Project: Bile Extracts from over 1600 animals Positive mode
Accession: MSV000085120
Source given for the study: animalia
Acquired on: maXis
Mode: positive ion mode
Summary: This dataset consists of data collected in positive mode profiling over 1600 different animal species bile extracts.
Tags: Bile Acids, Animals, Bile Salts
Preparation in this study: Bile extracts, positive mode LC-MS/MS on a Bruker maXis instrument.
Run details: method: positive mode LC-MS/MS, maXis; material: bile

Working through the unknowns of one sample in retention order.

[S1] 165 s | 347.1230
120.085 = 30, 138.056 = 34 = C7H8NO2+, 164.069 = 44, 187.089 = 36 = C11H11N2O+, 198.093 = 53 = C13H12NO+, 208.060 = 53 = C10H10NO4+, 226.086 = 68 = C14H12NO2+, 227.085 = 35 = C13H11N2O2+, 240.101 = 34 = C15H14NO2+, 241.094 = 100
242.101 = 34 = C11H16NO5+, 256.101 = 38 = C15H14NO3+ (loss of C2H5NO3), 268.094 = 31, 269.094 = 30 = C15H13N2O3+ (loss of C2H6O3), 284.095 = 29 = C16H14NO4+ (loss of CH5NO2), 287.099 = 89, 301.114 = 45, 347.126 = 43 = C17H19N2O6+ (precursor)
What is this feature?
Best ion formula, uncertain: C17H19N2O6+. This scan alone may not settle the call.

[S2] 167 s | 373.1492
107.087 = 16 = C8H11+, 112.118 = 9, 120.084 = 9, 130.055 = 8, 133.100 = 11 = C10H13+, 135.120 = 20, 136.079 = 8, 151.116 = 8, 161.100 = 19, 179.106 = 62 = C11H15O2+
197.082 = 10 = C10H13O4+, 197.118 = 100 = C11H17O3+, 198.126 = 12, 209.092 = 20, 213.126 = 8 = C15H17O+, 227.145 = 9 = C16H19O+, 298.163 = 8, 356.195 = 9
Annotation?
Best ion formula, uncertain: C17H25O9+.

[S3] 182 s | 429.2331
98.065 = 17, 120.084 = 23, 126.058 = 43, 132.106 = 39, 153.068 = 38 = C7H9N2O2+, 159.112 = 55 = C7H15N2O2+, 171.077 = 79 = C7H11N2O3+, 173.096 = 22 = C12H13O+, 181.062 = 100 = C8H9N2O3+, 183.056 = 18 = C11H7N2O+
198.091 = 23, 199.073 = 80 = C8H11N2O4+, 220.130 = 25 = C8H18N3O4+, 231.171 = 36 = C11H23N2O3+, 252.138 = 41, 255.066 = 50, 270.145 = 22 = C12H20N3O4+, 300.135 = 17 = C16H18N3O3+
What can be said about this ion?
Likely formula C19H32N4O7 ([M+H]+, ion C19H33N4O7+). This scan alone may not settle the call.
Ranked candidates for C19H32N4O7 [M+H]+: CC(C)C(N)C(=O)NC(CC(=O)O)C(=O)N1CCCC1C(=O)NC(C(=O)O)C(C)C (in silico) (15%) | none of these (85%)

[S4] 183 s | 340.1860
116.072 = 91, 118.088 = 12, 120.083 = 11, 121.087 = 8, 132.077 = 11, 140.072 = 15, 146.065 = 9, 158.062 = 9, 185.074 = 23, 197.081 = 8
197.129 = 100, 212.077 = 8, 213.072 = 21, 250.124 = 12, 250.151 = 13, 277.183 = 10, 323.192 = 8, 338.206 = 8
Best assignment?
Fragments with one fitting formula: 118.088 C5H12NO2+, 116.072 C5H10NO2+.

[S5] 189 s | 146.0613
117.059 = 52, 118.067 = 100 = C8H8N+ (loss of CO), 119.072 = 9, 128.051 = 16 = C9H6N+ (loss of H2O), 146.060 = 4 = C9H8NO+ (precursor)
What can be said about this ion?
Best ion formula, uncertain: C9H8NO+. This scan alone may not settle the call.

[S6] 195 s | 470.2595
102.061 = 14, 129.067 = 14 = C5H9N2O2+, 183.085 = 13, 183.115 = 100 = C9H15N2O2+, 193.099 = 16 = C10H13N2O2+, 197.131 = 75, 199.103 = 12 = C4H15N4O5+, 201.063 = 13 = C6H9N4O4+, 204.099 = 11 = C7H14N3O4+, 211.116 = 13
213.158 = 15, 215.135 = 16, 225.109 = 30 = C7H17N2O6+, 229.114 = 32 = C5H17N4O6+, 243.115 = 13, 243.133 = 15, 253.106 = 14, 271.103 = 18 = C10H15N4O5+
Identity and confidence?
Likely formula C21H35N5O7 ([M+H]+, ion C21H36N5O7+). This scan alone may not settle the call.
Ranked candidates for C21H35N5O7 [M+H]+: CC(C)CC(NC(=O)C(CCC(N)=O)NC(=O)C(NC(=O)C1CCC(=O)N1)C(C)C)C(=O)O (in silico) (6%) | CCC(C)C(NC(=O)C(CCC(N)=O)NC(=O)C(NC(=O)C1CCC(=O)N1)C(C)C)C(=O)O (in silico) (6%) | none of these (88%)

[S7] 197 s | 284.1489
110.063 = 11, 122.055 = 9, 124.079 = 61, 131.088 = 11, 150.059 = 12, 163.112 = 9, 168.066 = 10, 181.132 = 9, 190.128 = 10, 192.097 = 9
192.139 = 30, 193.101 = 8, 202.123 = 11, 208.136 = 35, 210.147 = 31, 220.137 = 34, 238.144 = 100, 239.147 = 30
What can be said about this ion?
Best ion formula, uncertain: C14H22NO5+. This scan alone may not settle the call.

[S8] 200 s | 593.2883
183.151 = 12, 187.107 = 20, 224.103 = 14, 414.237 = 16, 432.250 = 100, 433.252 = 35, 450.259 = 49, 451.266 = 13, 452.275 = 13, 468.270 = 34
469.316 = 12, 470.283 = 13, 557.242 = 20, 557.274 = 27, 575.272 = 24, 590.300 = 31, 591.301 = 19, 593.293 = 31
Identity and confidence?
Mass differences fit 2 H2O to 557.274, C2H8NO4P to 452.275.

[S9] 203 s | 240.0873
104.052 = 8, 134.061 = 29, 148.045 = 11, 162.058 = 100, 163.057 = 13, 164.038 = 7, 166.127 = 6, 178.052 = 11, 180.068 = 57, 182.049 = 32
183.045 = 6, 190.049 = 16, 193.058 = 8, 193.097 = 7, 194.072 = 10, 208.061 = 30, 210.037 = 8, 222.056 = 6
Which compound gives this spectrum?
Composition C11H14NO5+; not identified further. This scan alone may not settle the call. Some main peaks are unassigned, so the spectrum may be mixed.

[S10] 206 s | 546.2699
126.023 = 52 = C2H8NO3S+, 208.062 = 56, 321.219 = 38, 331.206 = 28 = C24H27O+, 333.222 = 37 = C24H29O+, 349.216 = 73 = C24H29O2+, 351.224 = 35, 367.226 = 70 = C24H31O3+, 385.235 = 41 = C24H33O4+, 460.252 = 39
476.246 = 51, 492.238 = 100 = C26H38NO6S+ (loss of 3 H2O), 493.239 = 30, 494.259 = 42, 510.249 = 86 = C26H40NO7S+ (loss of 2 H2O), 511.253 = 55, 528.251 = 56, 529.263 = 32
Identity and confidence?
Likely formula C26H43NO9S ([M+H]+, ion C26H44NO9S+). This scan alone may not settle the call.

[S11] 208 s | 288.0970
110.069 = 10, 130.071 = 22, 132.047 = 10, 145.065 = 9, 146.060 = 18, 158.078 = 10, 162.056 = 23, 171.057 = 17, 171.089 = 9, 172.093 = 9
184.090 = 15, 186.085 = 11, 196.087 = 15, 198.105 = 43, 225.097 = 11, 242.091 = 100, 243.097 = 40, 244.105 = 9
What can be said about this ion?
Best ion formula, uncertain: C17H15NNaO2+. Another ion of the same compound would help confirm this.

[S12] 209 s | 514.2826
126.025 = 100, 157.103 = 23, 183.119 = 25, 185.135 = 33, 197.134 = 33 = C15H17+, 199.149 = 42 = C15H19+, 208.065 = 81 = C7H14NO4S+, 209.132 = 39 = C16H17+, 211.145 = 28, 213.165 = 24 = C16H21+
225.165 = 31 = C17H21+, 227.143 = 53 = C16H19O+, 307.239 = 28, 317.224 = 37, 335.235 = 77 = C24H31O+, 353.245 = 58 = C24H33O2+, 460.250 = 41 = C26H38NO4S+ (loss of 3 H2O), 462.267 = 43
Annotation?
Likely formula C26H43NO7S ([M+H]+, ion C26H44NO7S+).
Ranked candidates for C26H43NO7S [M+H]+: 7-oxo-taurodeoxycholate, CC(CCC(=O)NCCS(=O)(=O)O)C1CCC2C3C(=O)CC4CC(O)CCC4(C)C3CC(O)C12C (49%) | CC(CCC(=O)NCCS(=O)(=O)O)C1CCC23C4C(CC(O)C12C)C1(C)CCC(O)CC1CC43O (3%) | none of these (48%)

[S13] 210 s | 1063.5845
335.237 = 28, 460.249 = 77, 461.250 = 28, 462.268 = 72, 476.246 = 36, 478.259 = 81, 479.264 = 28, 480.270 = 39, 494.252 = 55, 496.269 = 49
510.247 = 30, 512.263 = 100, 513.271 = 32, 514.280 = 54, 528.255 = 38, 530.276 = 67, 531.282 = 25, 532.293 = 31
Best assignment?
Likely formula C26H45NO8S ([2M+H]+, ion C52H91N2O16S2+). Likely class: Steroids and steroid derivatives. Another ion of the same compound would help confirm this.

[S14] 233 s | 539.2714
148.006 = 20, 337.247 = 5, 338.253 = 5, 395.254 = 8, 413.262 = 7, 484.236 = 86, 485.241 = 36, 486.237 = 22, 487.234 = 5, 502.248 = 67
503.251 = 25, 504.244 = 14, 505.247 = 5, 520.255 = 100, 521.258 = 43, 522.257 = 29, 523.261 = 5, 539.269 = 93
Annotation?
Candidate ion formulas, none certain: C30H39N2O7+ 0.45.

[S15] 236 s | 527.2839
126.024 = 8, 208.065 = 11, 227.145 = 9 = C16H19O+, 319.240 = 12 = C24H31+, 337.252 = 36 = C24H33O+, 338.255 = 11, 462.266 = 100, 463.268 = 30, 464.264 = 9, 473.250 = 9 = C27H37O7+ (loss of 3 H2O)
484.236 = 67, 485.239 = 28, 486.234 = 18, 502.244 = 25, 503.250 = 12, 520.256 = 40, 521.259 = 17, 522.256 = 10
What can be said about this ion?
Likely formula C27H42O10 ([M+H]+, ion C27H43O10+). Likely class: Steroids and steroid derivatives. This scan alone may not settle the call.
Ranked candidates for C27H42O10 [M+H]+: CC12CC(=O)C3C(CCC4CC(OC5OC(C(=O)O)C(O)C(O)C5O)CCC43C)C1CCC2C(O)CO (14%) | CC12CCC(O)CC1CCC1C2CCC2(C)C1CCC2(O)C(=O)COC1OC(C(=O)O)C(O)C(O)C1O (3%) | none of these (83%)

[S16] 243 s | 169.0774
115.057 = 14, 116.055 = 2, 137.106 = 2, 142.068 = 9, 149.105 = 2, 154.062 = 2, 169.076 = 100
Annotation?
Best ion formula, uncertain: C11H9N2+. This scan alone may not settle the call.

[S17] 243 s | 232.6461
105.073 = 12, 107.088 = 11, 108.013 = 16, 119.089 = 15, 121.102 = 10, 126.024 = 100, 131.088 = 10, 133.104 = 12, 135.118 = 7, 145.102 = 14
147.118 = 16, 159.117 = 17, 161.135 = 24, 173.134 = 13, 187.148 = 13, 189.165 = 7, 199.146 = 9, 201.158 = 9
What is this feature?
No annotation.

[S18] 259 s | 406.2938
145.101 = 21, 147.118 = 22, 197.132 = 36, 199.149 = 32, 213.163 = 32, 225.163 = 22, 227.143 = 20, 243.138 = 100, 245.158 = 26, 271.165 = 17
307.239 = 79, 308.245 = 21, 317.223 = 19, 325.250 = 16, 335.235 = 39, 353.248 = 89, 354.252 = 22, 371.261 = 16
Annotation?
Composition C24H40NO4+; not identified further. This scan alone may not settle the call. Some main peaks are unassigned, so the spectrum may be mixed.

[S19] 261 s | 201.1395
96.088 = 4, 117.065 = 5, 143.067 = 5, 145.086 = 4, 158.084 = 84, 159.092 = 81 = C10H11N2+ (loss of C3H6), 160.104 = 8, 171.094 = 8 = C11H11N2+ (loss of C2H6), 183.118 = 3, 185.107 = 5 = C12H13N2+ (loss of CH4)
201.140 = 100 = C13H17N2+ (precursor)
What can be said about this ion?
Likely formula C13H16N2 ([M+H]+, ion C13H17N2+).

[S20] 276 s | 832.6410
319.243 = 5, 337.252 = 26, 338.246 = 4, 354.278 = 100, 355.280 = 26, 356.284 = 4, 372.289 = 75, 373.292 = 18, 374.300 = 5 = C19H40N3O4+, 390.296 = 22 = C19H40N3O5+
391.296 = 5 = C23H39N2O3+, 408.306 = 57, 409.313 = 20, 464.282 = 35 = C24H38N3O6+, 465.282 = 10 = C26H41O7+, 482.287 = 5 = C24H40N3O7+
Identity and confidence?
Best ion formula, uncertain: C48H86N3O8+. Another ion of the same compound would help confirm this.

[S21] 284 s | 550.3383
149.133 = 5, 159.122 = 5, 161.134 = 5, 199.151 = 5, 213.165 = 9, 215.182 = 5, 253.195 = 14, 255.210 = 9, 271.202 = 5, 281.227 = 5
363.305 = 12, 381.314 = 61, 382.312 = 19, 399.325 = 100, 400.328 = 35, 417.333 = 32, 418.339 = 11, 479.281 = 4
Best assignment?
Composition C27H52NO8S+; not identified further.

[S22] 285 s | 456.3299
133.101 = 4 = C10H13+, 145.100 = 6, 159.118 = 5 = C12H15+, 199.148 = 5 = C15H19+, 213.166 = 11 = C16H21+, 227.179 = 6 = C17H23+, 241.195 = 6 = C18H25+, 254.201 = 5, 255.211 = 5, 275.168 = 9
385.273 = 100 = C25H37O3+ (loss of H9NO3), 386.274 = 30, 403.284 = 12 = C25H39O4+ (loss of 2 H2O + NH3)
Which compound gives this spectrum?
Best ion formula, uncertain: C25H46NO6+.
Ranked candidates for C25H42O6 [M+NH4]+: COC(=O)C(O)CC(C)C1CC(O)C2C3C(O)CC4CC(O)CCC4(C)C3CCC12C (15%) | COC(=O)CCC(C)C1CCC2C3C(O)CC4CC(O)(O)CCC4(C)C3CC(O)C12C (7%) | COC(=O)CCC(C)C1CC(O)C2C3C(O)CC4CC(O)CCC4(C)C3CC(O)C12C (6%) | COOC(=O)CCC(C)C1CCC2C3C(O)CC4CC(O)CCC4(C)C3CC(O)C12C (5%) | COC1CC(O)CC2CC(O)C3C(CC(O)C4(C)C(C(C)CCC(=O)O)CCC34)C21C (3%) | none of these (64%)

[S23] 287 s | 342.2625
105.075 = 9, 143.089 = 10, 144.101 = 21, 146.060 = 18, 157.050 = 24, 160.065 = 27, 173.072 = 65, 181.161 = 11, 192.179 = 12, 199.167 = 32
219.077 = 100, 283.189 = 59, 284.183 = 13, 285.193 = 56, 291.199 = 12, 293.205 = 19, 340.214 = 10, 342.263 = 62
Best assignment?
Best ion formula, uncertain: C19H36NO4+. This scan alone may not settle the call.

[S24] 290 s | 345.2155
146.062 = 14 = C9H8NO+, 160.064 = 27, 173.072 = 92 = C10H9N2O+, 174.077 = 9, 187.087 = 6 = C11H11N2O+, 219.077 = 100 = C11H11N2O3+, 220.080 = 12, 229.130 = 7, 243.150 = 4 = C15H19N2O+, 285.195 = 81 = C18H25N2O+ (loss of C2H4O2)
286.199 = 17, 301.225 = 7 = C19H29N2O+ (loss of CO2), 345.215 = 93 = C20H29N2O3+ (precursor)
Identity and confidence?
Likely formula C20H28N2O3 ([M+H]+, ion C20H29N2O3+). This scan alone may not settle the call.

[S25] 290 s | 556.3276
145.104 = 15 = C8H17S+, 159.119 = 13 = C12H15+, 213.163 = 10 = C16H21+, 227.179 = 11 = C17H23+, 239.182 = 11, 267.210 = 34 = C20H27+, 279.213 = 12, 349.285 = 26, 377.281 = 45 = C27H37O+, 378.286 = 17
439.314 = 20, 457.324 = 57, 458.331 = 20, 475.340 = 100 = C29H47O5+ (loss of H3NO2S), 476.340 = 38, 502.295 = 77 = C29H44NO4S+ (loss of 3 H2O), 503.301 = 20, 554.252 = 13
Identity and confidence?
[M+H-H2O]+ of C29H51NO8S; a weak lead is CC(CCC(O)C(C)C(=O)NCCS(=O)(=O)O)C1CCC2C3C(O)CC4CC(O)CCC4(C)C3CC(O)C12C or something close to it. This scan alone may not settle the call.
